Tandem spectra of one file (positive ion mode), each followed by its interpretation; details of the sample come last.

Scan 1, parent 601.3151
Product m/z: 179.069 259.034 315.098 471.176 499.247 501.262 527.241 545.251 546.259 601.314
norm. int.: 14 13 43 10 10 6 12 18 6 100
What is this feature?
Likely formula C28H51O10P ([M+Na]+, ion C28H51NaO10P+). A better scan would help confirm this. Estimated probability 0.74. RT = 8.3 min.
Peak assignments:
- m/z 601.314 C28H51NaO10P+ (precursor)
- m/z 545.251 C24H43NaO10P+ (C4H8 lost)
- m/z 527.241 C24H41NaO9P+ (C4H10O lost)
- m/z 471.176 C20H33NaO9P+ (C8H18O lost)

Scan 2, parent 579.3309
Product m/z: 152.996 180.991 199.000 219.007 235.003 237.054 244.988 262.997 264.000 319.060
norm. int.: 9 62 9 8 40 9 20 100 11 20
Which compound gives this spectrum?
Tentative composition C28H52O10P+. A better scan would help confirm this. RT = 8.3 min

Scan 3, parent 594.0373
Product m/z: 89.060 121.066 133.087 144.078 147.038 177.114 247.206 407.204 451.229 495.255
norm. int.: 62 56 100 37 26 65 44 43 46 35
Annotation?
By mass alone: 89.060 C4H9O2+. Often a marker: 89.060 (polyethylene glycol unit); isomers are possible. RT = 6.9 min

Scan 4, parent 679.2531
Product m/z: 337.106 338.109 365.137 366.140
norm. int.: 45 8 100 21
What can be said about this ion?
Ranked ion formulas (unconfirmed): C33H43O15+ 0.29. RT = 8.8 min

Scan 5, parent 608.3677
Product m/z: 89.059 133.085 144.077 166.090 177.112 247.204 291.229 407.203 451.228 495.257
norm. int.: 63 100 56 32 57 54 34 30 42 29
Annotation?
By mass alone: 89.059 C4H9O2+. Often a marker: 89.059 (polyethylene glycol unit); isomers are possible. RT = 6.9 min

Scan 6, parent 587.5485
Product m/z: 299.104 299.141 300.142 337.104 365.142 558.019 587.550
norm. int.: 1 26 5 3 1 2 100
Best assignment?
The ion is C36H72N2NaO2+. This ion alone may not settle the call. RT = 9.2 min

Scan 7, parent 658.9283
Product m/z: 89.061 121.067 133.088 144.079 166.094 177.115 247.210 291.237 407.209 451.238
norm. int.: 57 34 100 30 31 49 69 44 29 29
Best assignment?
By mass alone: 89.061 C4H9O2+. Often a marker: 89.061 (polyethylene glycol unit); isomers are possible. RT = 7.0 min

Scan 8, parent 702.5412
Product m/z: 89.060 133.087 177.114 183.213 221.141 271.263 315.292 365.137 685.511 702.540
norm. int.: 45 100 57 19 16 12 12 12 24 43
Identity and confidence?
Tentative composition C35H76NO12+. A better scan would help confirm this. Estimated probability 0.67. RT = 7.5 min.
Peak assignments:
- m/z 702.540 C35H76NO12+ (precursor)
- m/z 685.511 C35H73O12+ (NH3 lost)
- m/z 271.263 C17H35O2+
- m/z 133.087 C6H13O3+
- m/z 89.060 C4H9O2+

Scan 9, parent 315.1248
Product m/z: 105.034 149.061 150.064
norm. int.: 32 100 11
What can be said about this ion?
[M+H]+ of C18H18O5; probably Diethylene glycol dibenzoate, O=C(OCCOCCOC(=O)c1ccccc1)c1ccccc1 or a near isomer. Estimated probability 0.89. RT = 8.7 min.
Peak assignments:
- m/z 149.061 C9H9O2+ (C9H10O3 lost)
- m/z 105.034 C7H5O+
Structure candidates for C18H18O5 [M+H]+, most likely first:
- Diethylene glycol dibenzoate, O=C(OCCOCCOC(=O)c1ccccc1)c1ccccc1: 0.45
- something else: 0.55

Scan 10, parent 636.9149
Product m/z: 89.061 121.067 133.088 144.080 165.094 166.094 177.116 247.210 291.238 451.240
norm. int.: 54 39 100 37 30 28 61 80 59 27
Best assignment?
By mass alone: 89.061 C4H9O2+. Often a marker: 89.061 (polyethylene glycol unit); isomers are possible. RT = 7.0 min

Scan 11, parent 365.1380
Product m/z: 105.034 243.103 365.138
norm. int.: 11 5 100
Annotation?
Likely formula C20H22O5 ([M+Na]+, ion C20H22NaO5+). Class: Benzene and substituted derivatives. A better scan would help confirm this. Estimated probability 0.88. RT = 8.1 min.
Peak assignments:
- m/z 365.138 C20H22NaO5+ (precursor)
- m/z 243.103 C15H15O3+ (C5H7NaO2 lost)
- m/z 105.034 C7H5O+
Structure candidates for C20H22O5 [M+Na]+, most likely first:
- Di(propylene glycol) dibenzoate, CC(COCC(C)OC(=O)c1ccccc1)OC(=O)c1ccccc1: 0.18
- 2-(2-benzoyloxypropoxy)propyl benzoate, CC(COC(=O)c1ccccc1)OCC(C)OC(=O)c1ccccc1: 0.14
- 1-(1-benzoyloxypropoxy)propyl benzoate, CCC(OC(=O)c1ccccc1)OC(CC)OC(=O)c1ccccc1: 0.06
- 3-(3-benzoyloxypropoxy)propyl benzoate, O=C(OCCCOCCCOC(=O)c1ccccc1)c1ccccc1: 0.03
- something else: 0.59

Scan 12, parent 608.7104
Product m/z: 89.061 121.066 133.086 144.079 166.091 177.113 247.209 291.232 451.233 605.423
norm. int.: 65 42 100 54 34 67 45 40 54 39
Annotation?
By mass alone: 89.061 C4H9O2+. Often a marker: 89.061 (polyethylene glycol unit); isomers are possible. RT = 6.9 min

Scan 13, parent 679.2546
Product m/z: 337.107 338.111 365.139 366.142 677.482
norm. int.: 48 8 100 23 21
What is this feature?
Ranked ion formulas (unconfirmed): C33H43O15+ 0.28. RT = 7.7 min

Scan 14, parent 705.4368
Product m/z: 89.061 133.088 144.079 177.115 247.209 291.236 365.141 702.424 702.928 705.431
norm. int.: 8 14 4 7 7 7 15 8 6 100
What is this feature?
By mass alone: 89.061 C4H9O2+. Often a marker: 89.061 (polyethylene glycol unit); isomers are possible. RT = 6.9 min

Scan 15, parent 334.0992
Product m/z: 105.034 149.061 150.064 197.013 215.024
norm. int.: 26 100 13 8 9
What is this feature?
Ranked ion formulas (unconfirmed): C16H17FN3O2S+ 0.12. RT = 7.8 min

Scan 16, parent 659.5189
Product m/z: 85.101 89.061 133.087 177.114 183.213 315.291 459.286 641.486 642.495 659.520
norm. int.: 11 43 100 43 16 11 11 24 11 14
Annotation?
Neutral losses: NH3 to 642.495. By mass alone: 89.061 C4H9O2+, 85.101 C6H13+. Often a marker: 89.061 (polyethylene glycol unit); isomers are possible. RT = 7.5 min

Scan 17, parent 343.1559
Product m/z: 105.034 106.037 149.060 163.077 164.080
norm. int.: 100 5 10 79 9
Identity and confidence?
Likely formula C20H22O5 ([M+H]+, ion C20H23O5+). A better scan would help confirm this. Estimated probability 0.82. RT = 8.4 min.
Peak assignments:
- m/z 149.060 C9H9O2+ (C11H14O3 lost)
- m/z 105.034 C7H5O+
Structure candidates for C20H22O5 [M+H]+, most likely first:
- Di(propylene glycol) dibenzoate, CC(COCC(C)OC(=O)c1ccccc1)OC(=O)c1ccccc1: 0.30
- 3-(3-benzoyloxypropoxy)propyl benzoate, O=C(OCCCOCCCOC(=O)c1ccccc1)c1ccccc1: 0.17
- 2-(2-benzoyloxypropoxy)propyl benzoate, CC(COC(=O)c1ccccc1)OCC(C)OC(=O)c1ccccc1: 0.11
- 3-(2-benzoyloxypropoxy)propyl benzoate, CC(COCCCOC(=O)c1ccccc1)OC(=O)c1ccccc1: 0.07
- something else: 0.35

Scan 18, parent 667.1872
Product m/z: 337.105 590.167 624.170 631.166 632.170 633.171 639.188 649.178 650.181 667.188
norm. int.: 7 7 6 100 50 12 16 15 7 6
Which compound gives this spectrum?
Neutral losses: H2O to 649.178, 2 H2O to 631.166. RT = 9.0 min

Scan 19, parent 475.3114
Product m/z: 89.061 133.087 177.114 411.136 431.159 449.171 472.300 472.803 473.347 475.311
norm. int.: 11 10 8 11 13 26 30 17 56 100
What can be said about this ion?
Tentative composition C27H43N2O5+. The call may need more than this one scan. Much of the strong signal is not assigned to this ion. RT = 7.4 min

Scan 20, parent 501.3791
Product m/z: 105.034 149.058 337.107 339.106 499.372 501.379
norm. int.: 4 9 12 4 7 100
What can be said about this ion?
Tentative composition C26H54NaO7+. This ion alone may not settle the call. RT = 7.9 min

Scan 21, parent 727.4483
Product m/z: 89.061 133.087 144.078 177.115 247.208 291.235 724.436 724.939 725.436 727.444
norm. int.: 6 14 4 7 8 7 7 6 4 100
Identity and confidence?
By mass alone: 89.061 C4H9O2+. Often a marker: 89.061 (polyethylene glycol unit); isomers are possible. RT = 6.9 min

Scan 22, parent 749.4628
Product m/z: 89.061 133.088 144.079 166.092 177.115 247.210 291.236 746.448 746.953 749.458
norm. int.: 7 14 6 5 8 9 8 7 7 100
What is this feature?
By mass alone: 89.061 C4H9O2+. Often a marker: 89.061 (polyethylene glycol unit); isomers are possible. RT = 6.9 min

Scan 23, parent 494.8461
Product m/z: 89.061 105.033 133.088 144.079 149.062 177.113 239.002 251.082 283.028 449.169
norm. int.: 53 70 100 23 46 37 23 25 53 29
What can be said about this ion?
By mass alone: 89.061 C4H9O2+. Often a marker: 89.061 (polyethylene glycol unit); isomers are possible. RT = 7.4 min

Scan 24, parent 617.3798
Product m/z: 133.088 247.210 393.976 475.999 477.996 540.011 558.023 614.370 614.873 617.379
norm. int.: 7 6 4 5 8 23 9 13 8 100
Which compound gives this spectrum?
No annotation. RT = 7.0 min

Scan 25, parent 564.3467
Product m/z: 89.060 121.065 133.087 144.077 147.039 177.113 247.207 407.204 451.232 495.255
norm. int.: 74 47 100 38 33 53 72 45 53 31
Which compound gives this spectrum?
By mass alone: 89.060 C4H9O2+. Often a marker: 89.060 (polyethylene glycol unit); isomers are possible. RT = 6.9 min

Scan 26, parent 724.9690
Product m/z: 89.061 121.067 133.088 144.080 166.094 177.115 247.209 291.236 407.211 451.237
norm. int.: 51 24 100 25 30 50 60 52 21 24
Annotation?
By mass alone: 89.061 C4H9O2+. Often a marker: 89.061 (polyethylene glycol unit); isomers are possible. RT = 7.0 min

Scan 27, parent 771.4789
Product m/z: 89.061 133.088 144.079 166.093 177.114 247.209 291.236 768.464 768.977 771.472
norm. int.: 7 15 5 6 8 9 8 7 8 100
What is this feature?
By mass alone: 89.061 C4H9O2+. Often a marker: 89.061 (polyethylene glycol unit); isomers are possible. RT = 6.9 min

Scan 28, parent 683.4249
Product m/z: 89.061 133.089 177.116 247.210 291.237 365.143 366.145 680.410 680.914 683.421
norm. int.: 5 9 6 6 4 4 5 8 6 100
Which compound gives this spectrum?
By mass alone: 89.061 C4H9O2+. Often a marker: 89.061 (polyethylene glycol unit); isomers are possible. RT = 7.0 min

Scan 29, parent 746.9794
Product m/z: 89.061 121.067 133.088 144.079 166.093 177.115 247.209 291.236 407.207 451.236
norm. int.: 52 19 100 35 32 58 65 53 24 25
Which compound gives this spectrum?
By mass alone: 89.061 C4H9O2+. Often a marker: 89.061 (polyethylene glycol unit); isomers are possible. RT = 7.0 min

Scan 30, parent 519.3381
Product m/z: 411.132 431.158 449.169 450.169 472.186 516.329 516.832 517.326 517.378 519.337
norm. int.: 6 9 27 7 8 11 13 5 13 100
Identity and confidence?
Unknown. RT = 7.3 min

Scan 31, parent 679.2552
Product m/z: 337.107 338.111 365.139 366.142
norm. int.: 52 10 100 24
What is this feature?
Ranked ion formulas (unconfirmed): C33H43O15+ 0.49. RT = 8.2 min

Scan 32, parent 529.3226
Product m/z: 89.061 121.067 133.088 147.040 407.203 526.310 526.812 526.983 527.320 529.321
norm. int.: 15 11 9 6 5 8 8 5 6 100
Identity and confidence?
Tentative composition C26H51NaO7P+. This ion alone may not settle the call. RT = 7.1 min

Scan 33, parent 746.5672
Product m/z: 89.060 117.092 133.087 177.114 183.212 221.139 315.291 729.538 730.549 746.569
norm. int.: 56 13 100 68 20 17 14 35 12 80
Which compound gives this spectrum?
Tentative composition C37H80NO13+. A better scan would help confirm this. Estimated probability 0.76. RT = 7.4 min.
Peak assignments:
- m/z 746.569 C37H80NO13+ (precursor)
- m/z 729.538 C37H77O13+ (NH3 lost)
- m/z 221.139 C10H21O5+
- m/z 183.212 C13H27+
- m/z 133.087 C6H13O3+
- m/z 117.092 C6H13O2+
- m/z 89.060 C4H9O2+

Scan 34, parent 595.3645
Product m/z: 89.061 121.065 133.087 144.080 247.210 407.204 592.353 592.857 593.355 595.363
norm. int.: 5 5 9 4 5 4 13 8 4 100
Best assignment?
By mass alone: 89.061 C4H9O2+. Often a marker: 89.061 (polyethylene glycol unit); isomers are possible. RT = 7.1 min

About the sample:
Organism: Homo sapiens
Mass spectrometer: maXis
Preparation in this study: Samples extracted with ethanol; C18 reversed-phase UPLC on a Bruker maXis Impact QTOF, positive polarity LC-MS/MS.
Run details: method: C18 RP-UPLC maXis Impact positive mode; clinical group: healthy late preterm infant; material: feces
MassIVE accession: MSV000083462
